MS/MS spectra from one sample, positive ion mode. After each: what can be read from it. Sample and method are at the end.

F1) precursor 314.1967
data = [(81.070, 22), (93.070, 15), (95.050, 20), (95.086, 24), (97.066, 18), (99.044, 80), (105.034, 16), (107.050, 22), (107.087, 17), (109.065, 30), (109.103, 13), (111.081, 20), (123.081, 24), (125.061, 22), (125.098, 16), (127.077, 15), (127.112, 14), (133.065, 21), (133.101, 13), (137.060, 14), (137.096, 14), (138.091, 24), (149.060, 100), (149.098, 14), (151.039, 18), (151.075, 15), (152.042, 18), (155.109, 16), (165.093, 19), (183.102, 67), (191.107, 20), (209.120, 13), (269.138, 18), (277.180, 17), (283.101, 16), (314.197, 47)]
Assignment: Best ion formula, uncertain: C16H28NO5+. It comes off at 166 s.
Assigned peaks: 81.070 = C6H9+; 93.070 = C7H9+; 95.050 = C6H7O+; 95.086 = C7H11+; 99.044 = C5H7O2+; 105.034 = C7H5O+; 107.050 = C7H7O+; 109.065 = C7H9O+; 111.081 = C7H11O+; 127.112 = C8H15O+; 133.065 = C9H9O+; 133.101 = C10H13+; 137.060 = C8H9O2+; 137.096 = C9H13O+; 138.091 = C8H12NO+; 149.060 = C9H9O2+; 151.039 = C8H7O3+; 151.075 = C9H11O2+; 183.102 = C10H15O3+; 209.120 = C15H15N+•; 269.138 = C14H21O5+; 314.197 = C16H28NO5+ (precursor)

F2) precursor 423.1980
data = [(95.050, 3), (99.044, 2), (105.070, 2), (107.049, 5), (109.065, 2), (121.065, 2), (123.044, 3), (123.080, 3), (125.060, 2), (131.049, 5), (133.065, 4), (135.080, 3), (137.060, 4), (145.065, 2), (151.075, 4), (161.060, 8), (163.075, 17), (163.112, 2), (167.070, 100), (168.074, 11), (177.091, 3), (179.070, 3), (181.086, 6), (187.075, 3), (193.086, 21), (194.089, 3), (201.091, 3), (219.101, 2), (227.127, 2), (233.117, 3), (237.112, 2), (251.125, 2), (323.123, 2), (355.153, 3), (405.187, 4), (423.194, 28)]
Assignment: Tentative formulas, best first: C17H31N2O10+ 0.56; C26H31O3S+ 0.16. Top candidate: [M+H]+ of C17H30N2O10. If C17H31N2O10+: fragment formulas: 405.187 C17H29N2O9+, 193.086 C11H13O3+, 181.086 C10H13O3+, 167.070 C9H11O3+, 163.075 C10H11O2+, 161.060 C10H9O2+, 151.075 C9H11O2+, 133.065 C9H9O+, 131.049 C9H7O+, 107.049 C7H7O+. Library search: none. It comes off at 159 s.

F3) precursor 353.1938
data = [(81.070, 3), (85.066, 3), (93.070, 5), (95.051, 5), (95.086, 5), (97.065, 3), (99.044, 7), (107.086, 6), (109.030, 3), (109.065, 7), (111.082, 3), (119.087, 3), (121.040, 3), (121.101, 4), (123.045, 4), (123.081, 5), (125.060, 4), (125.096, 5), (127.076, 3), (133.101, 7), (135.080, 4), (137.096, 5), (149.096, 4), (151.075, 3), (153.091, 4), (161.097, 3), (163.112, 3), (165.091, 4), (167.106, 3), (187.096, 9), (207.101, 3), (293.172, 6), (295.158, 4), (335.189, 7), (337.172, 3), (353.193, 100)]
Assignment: Best ion formula, uncertain: C17H30NaO6+. The call may need more than this one scan. It comes off at 156 s.
Assigned peaks: 81.070 = C6H9+; 93.070 = C7H9+; 95.086 = C7H11+; 97.065 = C6H9O+; 99.044 = C5H7O2+; 107.086 = C8H11+; 109.065 = C7H9O+; 121.101 = C9H13+; 123.045 = C7H7O2+; 125.060 = C7H9O2+; 127.076 = C7H11O2+; 133.101 = C10H13+; 135.080 = C9H11O+; 137.096 = C9H13O+; 149.096 = C10H13O+; 151.075 = C9H11O2+; 153.091 = C9H13O2+; 161.097 = C11H13O+; 163.112 = C11H15O+; 165.091 = C10H13O2+; 167.106 = C10H15O2+; 187.096 = C9H15O4+; 293.172 = C15H26NaO4+; 353.193 = C17H30NaO6+ (precursor)

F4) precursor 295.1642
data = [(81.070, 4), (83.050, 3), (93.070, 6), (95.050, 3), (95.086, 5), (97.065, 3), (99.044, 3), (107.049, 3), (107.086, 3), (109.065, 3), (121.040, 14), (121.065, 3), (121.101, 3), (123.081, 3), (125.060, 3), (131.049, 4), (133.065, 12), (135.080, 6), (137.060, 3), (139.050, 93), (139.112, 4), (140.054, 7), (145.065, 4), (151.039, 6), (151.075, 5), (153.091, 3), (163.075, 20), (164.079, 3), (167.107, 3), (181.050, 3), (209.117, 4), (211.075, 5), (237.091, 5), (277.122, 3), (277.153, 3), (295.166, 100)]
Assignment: Best ion formula, uncertain: C15H23N2O4+. This scan alone may not settle the call. It comes off at 159 s.
Assigned peaks: 81.070 = C6H9+; 93.070 = C7H9+; 95.086 = C7H11+; 121.040 = C6H5N2O+; 131.049 = C9H7O+; 133.065 = C9H9O+; 135.080 = C9H11O+; 139.050 = C6H7N2O2+; 145.065 = C10H9O+; 151.039 = C8H7O3+; 151.075 = C9H11O2+; 163.075 = C10H11O2+; 209.117 = C12H17O3+; 295.166 = C15H23N2O4+ (precursor)

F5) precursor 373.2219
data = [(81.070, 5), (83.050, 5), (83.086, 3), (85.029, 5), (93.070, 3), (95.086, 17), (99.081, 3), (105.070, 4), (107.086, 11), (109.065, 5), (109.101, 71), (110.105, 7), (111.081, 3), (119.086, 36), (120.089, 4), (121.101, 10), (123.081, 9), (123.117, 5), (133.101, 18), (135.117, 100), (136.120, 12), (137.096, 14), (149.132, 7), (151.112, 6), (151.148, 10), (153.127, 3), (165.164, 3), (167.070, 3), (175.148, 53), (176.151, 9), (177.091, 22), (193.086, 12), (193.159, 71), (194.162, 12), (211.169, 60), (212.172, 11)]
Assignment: C19H33O7+; most likely C19H32O7 as [M+H]+. No structure assigned. Class: Fatty Acyls. It comes off at 164 s.
Assigned peaks: 81.070 = C6H9+; 83.050 = C5H7O+; 85.029 = C4H5O2+; 95.086 = C7H11+; 107.086 = C8H11+; 109.065 = C7H9O+; 109.101 = C8H13+; 119.086 = C9H11+; 121.101 = C9H13+; 123.117 = C9H15+; 133.101 = C10H13+; 135.117 = C10H15+; 137.096 = C9H13O+; 149.132 = C11H17+; 151.112 = C10H15O+; 151.148 = C11H19+; 175.148 = C13H19+; 177.091 = C11H13O2+; 193.086 = C11H13O3+; 193.159 = C13H21O+; 211.169 = C13H23O2+
Structure candidates for C19H32O7 [M+H]+, most likely first: CC1=CC(=O)CC(C)(C)C1CCC(C)OC1OC(CO)C(O)C(O)C1O, p=0.12; none of these, p=0.88

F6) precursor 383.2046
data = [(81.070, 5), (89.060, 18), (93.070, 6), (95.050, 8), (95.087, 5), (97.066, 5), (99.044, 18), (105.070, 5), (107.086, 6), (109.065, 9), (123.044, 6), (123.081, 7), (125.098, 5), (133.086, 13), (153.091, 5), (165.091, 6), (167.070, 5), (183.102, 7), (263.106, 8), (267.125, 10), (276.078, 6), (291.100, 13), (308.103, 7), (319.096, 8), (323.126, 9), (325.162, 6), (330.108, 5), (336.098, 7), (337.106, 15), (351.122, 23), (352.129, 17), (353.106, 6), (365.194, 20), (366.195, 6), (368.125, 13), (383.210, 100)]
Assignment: Mass differences fit H2O to 365.194. Low-mass fragments fit 133.086 C6H13O3+, 109.065 C7H9O+, 107.086 C8H11+, 105.070 C8H9+, 99.044 C5H7O2+, 95.050 C6H7O+, 93.070 C7H9+, 89.060 C4H9O2+, 81.070 C6H9+. No formula scored well. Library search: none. It comes off at 162 s.

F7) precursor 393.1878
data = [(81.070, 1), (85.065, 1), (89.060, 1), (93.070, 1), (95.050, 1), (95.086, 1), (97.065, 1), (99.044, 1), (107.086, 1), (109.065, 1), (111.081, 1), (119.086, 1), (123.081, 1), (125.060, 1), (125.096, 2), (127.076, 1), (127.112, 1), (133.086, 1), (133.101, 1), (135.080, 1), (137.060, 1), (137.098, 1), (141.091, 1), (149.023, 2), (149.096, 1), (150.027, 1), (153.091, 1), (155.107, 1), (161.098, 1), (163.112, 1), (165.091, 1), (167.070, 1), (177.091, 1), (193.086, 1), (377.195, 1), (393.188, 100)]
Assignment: Best ion formula, uncertain: C19H30NaO7+. This scan alone may not settle the call. It comes off at 159 s.
Assigned peaks: 81.070 = C6H9+; 85.065 = C5H9O+; 89.060 = C4H9O2+; 93.070 = C7H9+; 95.050 = C6H7O+; 95.086 = C7H11+; 97.065 = C6H9O+; 99.044 = C5H7O2+; 107.086 = C8H11+; 109.065 = C7H9O+; 111.081 = C7H11O+; 119.086 = C9H11+; 125.060 = C7H9O2+; 127.076 = C7H11O2+; 127.112 = C8H15O+; 133.086 = C6H13O3+; 133.101 = C10H13+; 135.080 = C9H11O+; 137.060 = C8H9O2+; 141.091 = C8H13O2+; 149.023 = C8H5O3+; 149.096 = C10H13O+; 153.091 = C9H13O2+; 155.107 = C9H15O2+; 163.112 = C11H15O+; 165.091 = C10H13O2+; 167.070 = C9H11O3+; 177.091 = C11H13O2+; 193.086 = C11H13O3+; 393.188 = C19H30NaO7+ (precursor)

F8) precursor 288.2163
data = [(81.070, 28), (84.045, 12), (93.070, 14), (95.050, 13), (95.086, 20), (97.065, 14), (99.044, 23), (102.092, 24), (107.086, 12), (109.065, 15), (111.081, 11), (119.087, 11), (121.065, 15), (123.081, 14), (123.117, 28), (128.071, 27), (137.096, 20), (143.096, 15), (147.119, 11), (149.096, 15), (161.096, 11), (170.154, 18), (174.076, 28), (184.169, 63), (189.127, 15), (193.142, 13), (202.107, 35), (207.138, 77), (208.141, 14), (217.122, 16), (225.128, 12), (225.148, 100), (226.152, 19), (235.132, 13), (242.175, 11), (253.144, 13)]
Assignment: Best ion formula, uncertain: C15H30NO4+. It comes off at 165 s.
Assigned peaks: 81.070 = C6H9+; 93.070 = C7H9+; 95.050 = C6H7O+; 95.086 = C7H11+; 97.065 = C6H9O+; 99.044 = C5H7O2+; 107.086 = C8H11+; 109.065 = C7H9O+; 111.081 = C7H11O+; 121.065 = C8H9O+; 123.117 = C9H15+; 137.096 = C9H13O+; 149.096 = C10H13O+; 170.154 = C10H20NO+; 174.076 = C7H12NO4+; 184.169 = C11H22NO+; 189.127 = C13H17O+; 202.107 = C9H16NO4+; 207.138 = C13H19O2+; 225.148 = C13H21O3+; 242.175 = C13H24NO3+

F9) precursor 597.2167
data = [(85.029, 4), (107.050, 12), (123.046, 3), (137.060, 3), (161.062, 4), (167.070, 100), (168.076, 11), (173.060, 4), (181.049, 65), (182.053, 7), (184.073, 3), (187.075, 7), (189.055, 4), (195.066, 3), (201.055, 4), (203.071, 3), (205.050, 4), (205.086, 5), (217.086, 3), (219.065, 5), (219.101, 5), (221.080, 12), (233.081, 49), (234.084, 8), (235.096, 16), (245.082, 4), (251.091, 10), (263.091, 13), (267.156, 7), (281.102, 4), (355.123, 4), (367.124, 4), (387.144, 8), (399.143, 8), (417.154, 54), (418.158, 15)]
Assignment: [M+H]+ of C28H36O14; a weak lead is COc1cc(C(=O)C2COC(c3cc(OC)c(OC4OC(CO)C(O)C(O)C4O)c(OC)c3)C2CO)cc(OC)c1O or something close to it. Class: Lignan glycosides. It comes off at 156 s.
Assigned peaks: 107.050 = C7H7O+; 167.070 = C9H11O3+; 181.049 = C9H9O4+; 187.075 = C12H11O2+; 189.055 = C11H9O3+; 201.055 = C12H9O3+; 205.086 = C12H13O3+; 219.065 = C12H11O4+; 219.101 = C13H15O3+; 221.080 = C12H13O4+; 233.081 = C13H13O4+; 235.096 = C13H15O4+; 251.091 = C13H15O5+; 263.091 = C14H15O5+; 281.102 = C14H17O6+; 355.123 = C13H23O11+; 387.144 = C21H23O7+; 399.143 = C22H23O7+; 417.154 = C22H25O8+

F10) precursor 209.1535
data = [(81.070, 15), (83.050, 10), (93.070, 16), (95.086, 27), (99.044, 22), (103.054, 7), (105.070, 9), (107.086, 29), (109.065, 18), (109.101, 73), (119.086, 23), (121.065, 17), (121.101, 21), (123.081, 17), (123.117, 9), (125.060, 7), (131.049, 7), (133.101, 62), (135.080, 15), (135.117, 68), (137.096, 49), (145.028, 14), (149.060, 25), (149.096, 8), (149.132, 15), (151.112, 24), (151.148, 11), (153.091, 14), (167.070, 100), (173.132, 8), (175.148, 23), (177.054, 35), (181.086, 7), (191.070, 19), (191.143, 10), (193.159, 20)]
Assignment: The ion is C13H21O2+. It comes off at 163 s.
Assigned peaks: 81.070 = C6H9+; 83.050 = C5H7O+; 93.070 = C7H9+; 95.086 = C7H11+; 99.044 = C5H7O2+; 103.054 = C8H7+; 105.070 = C8H9+; 107.086 = C8H11+; 109.065 = C7H9O+; 109.101 = C8H13+; 119.086 = C9H11+; 121.065 = C8H9O+; 121.101 = C9H13+; 123.117 = C9H15+; 125.060 = C7H9O2+; 133.101 = C10H13+; 135.080 = C9H11O+; 135.117 = C10H15+; 137.096 = C9H13O+; 149.096 = C10H13O+; 149.132 = C11H17+; 151.112 = C10H15O+; 151.148 = C11H19+; 153.091 = C9H13O2+; 173.132 = C13H17+; 191.143 = C13H19O+

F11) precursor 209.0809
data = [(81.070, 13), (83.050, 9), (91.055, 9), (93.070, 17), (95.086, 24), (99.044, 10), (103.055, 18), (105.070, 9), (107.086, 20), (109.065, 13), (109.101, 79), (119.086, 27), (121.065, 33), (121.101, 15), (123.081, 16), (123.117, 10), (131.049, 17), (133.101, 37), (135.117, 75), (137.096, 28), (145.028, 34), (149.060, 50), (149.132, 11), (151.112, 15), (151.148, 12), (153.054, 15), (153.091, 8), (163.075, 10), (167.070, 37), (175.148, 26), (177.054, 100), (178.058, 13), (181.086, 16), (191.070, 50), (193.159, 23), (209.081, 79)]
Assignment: [M+H]+ of C11H12O4; best candidate, uncertain: Sinapaldehyde, COc1cc(C=CC=O)cc(OC)c1O. It comes off at 165 s.
Assigned peaks: 81.070 = C6H9+; 83.050 = C5H7O+; 91.055 = C7H7+; 93.070 = C7H9+; 95.086 = C7H11+; 99.044 = C5H7O2+; 103.055 = C8H7+; 105.070 = C8H9+; 107.086 = C8H11+; 109.065 = C7H9O+; 109.101 = C8H13+; 119.086 = C9H11+; 121.065 = C8H9O+; 121.101 = C9H13+; 131.049 = C9H7O+; 137.096 = C9H13O+; 145.028 = C9H5O2+; 149.060 = C9H9O2+; 153.054 = C8H9O3+; 153.091 = C9H13O2+; 163.075 = C10H11O2+; 167.070 = C9H11O3+; 177.054 = C10H9O3+; 181.086 = C10H13O3+; 191.070 = C11H11O3+; 209.081 = C11H13O4+ (precursor)
Structure candidates for C11H12O4 [M+H]+, most likely first: Sinapaldehyde, COc1cc(C=CC=O)cc(OC)c1O, p=0.53; none of these, p=0.47

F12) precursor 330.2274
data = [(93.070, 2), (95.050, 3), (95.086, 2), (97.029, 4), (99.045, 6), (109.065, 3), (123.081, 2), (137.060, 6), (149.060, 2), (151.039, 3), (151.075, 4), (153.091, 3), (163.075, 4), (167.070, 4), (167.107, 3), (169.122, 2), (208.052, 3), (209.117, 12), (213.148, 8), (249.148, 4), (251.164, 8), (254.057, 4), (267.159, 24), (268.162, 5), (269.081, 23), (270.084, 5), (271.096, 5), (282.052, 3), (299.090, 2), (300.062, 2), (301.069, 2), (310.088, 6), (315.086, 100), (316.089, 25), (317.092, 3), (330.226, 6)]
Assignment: Best ion formula, uncertain: C17H32NO5+. This scan alone may not settle the call. Some main peaks are unassigned, so the spectrum may be mixed. It comes off at 161 s.

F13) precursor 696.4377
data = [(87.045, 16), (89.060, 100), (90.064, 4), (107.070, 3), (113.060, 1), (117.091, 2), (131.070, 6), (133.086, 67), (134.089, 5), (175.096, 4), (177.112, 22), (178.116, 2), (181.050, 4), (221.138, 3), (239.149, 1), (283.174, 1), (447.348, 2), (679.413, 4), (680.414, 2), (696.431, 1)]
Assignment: Likely HO-PEG15-OH, OCCOCCOCCOCCOCCOCCOCCOCCOCCOCCOCCOCCOCCOCCOCCO (C30H62O16, [M+NH4]+). It comes off at 159 s.
Assigned peaks: 87.045 = C4H7O2+; 89.060 = C4H9O2+; 131.070 = C6H11O3+; 133.086 = C6H13O3+; 177.112 = C8H17O4+; 696.431 = C30H66NO16+ (precursor)
Structure candidates for C30H62O16 [M+NH4]+, most likely first: HO-PEG15-OH, OCCOCCOCCOCCOCCOCCOCCOCCOCCOCCOCCOCCOCCOCCOCCO, p=0.89; none of these, p=0.11

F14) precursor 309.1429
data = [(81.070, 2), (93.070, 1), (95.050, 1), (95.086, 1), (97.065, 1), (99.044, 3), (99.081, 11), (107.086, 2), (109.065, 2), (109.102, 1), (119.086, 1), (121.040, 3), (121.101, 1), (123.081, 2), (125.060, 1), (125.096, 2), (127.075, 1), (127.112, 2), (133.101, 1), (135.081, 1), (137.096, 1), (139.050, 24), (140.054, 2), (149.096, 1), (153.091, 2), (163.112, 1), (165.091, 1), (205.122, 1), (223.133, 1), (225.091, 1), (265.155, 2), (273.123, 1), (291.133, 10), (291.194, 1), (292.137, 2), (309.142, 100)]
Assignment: Mass differences fit H2O to 291.133. Low-mass fragments fit 163.112 C11H15O+, 139.050 C6H7N2O2+, 135.081 C9H11O+, 127.112 C8H15O+, 127.075 C7H11O2+, 109.065 C7H9O+, 107.086 C8H11+, 99.081 C6H11O+, 99.044 C5H7O2+, 95.086 C7H11+, 93.070 C7H9+, 81.070 C6H9+. No formula scored well. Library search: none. It comes off at 160 s.

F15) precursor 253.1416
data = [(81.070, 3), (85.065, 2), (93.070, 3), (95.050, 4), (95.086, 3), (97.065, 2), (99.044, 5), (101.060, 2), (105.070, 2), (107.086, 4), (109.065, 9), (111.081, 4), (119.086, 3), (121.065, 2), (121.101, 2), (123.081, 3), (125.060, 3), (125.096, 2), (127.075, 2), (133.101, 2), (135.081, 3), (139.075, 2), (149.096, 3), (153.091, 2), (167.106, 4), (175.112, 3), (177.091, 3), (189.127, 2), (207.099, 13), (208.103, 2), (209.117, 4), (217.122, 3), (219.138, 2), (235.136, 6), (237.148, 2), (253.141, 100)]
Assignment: Best ion formula, uncertain: C12H22NaO4+. The call may need more than this one scan. It comes off at 159 s.
Assigned peaks: 81.070 = C6H9+; 85.065 = C5H9O+; 93.070 = C7H9+; 95.050 = C6H7O+; 95.086 = C7H11+; 97.065 = C6H9O+; 99.044 = C5H7O2+; 101.060 = C5H9O2+; 105.070 = C8H9+; 107.086 = C8H11+; 109.065 = C7H9O+; 111.081 = C7H11O+; 119.086 = C9H11+; 121.065 = C8H9O+; 121.101 = C9H13+; 125.060 = C7H9O2+; 127.075 = C7H11O2+; 133.101 = C10H13+; 135.081 = C9H11O+; 139.075 = C8H11O2+; 149.096 = C10H13O+; 153.091 = C9H13O2+; 167.106 = C10H15O2+; 175.112 = C12H15O+; 207.099 = C10H16NaO3+; 253.141 = C12H22NaO4+ (precursor)

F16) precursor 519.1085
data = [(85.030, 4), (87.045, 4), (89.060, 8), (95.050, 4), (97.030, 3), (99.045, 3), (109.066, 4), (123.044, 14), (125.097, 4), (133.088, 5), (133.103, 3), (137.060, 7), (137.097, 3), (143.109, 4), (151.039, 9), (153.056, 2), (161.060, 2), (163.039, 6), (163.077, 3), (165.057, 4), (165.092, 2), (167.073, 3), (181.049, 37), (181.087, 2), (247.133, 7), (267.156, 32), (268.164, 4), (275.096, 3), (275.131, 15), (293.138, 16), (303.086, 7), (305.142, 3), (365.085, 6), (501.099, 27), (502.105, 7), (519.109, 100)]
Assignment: C22H24NaO13+; most likely C22H24O13 as [M+Na]+. No structure assigned. It comes off at 156 s.
Assigned peaks: 89.060 = C4H9O2+; 123.044 = C7H7O2+; 137.060 = C8H9O2+; 151.039 = C8H7O3+; 161.060 = C10H9O2+; 163.039 = C9H7O3+; 181.049 = C9H9O4+; 247.133 = C15H19O3+; 293.138 = C16H21O5+; 303.086 = C16H15O6+; 365.085 = C15H18NaO9+; 501.099 = C22H22NaO12+; 519.109 = C22H24NaO13+ (precursor)
Structure candidates for C22H24O13 [M+Na]+, most likely first: COc1cc(C(=O)OCC2OC(Oc3ccc(O)c(C(=O)O)c3)C(O)C(O)C2O)cc(OC)c1O, p=0.30; none of these, p=0.70

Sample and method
Listed for the study as a whole: Homo sapiens, environmental samples
Acquired on: Orbitrap (Q-Exactive)
Study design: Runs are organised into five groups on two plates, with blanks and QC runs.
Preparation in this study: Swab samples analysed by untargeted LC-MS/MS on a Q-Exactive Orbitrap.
Material: swab
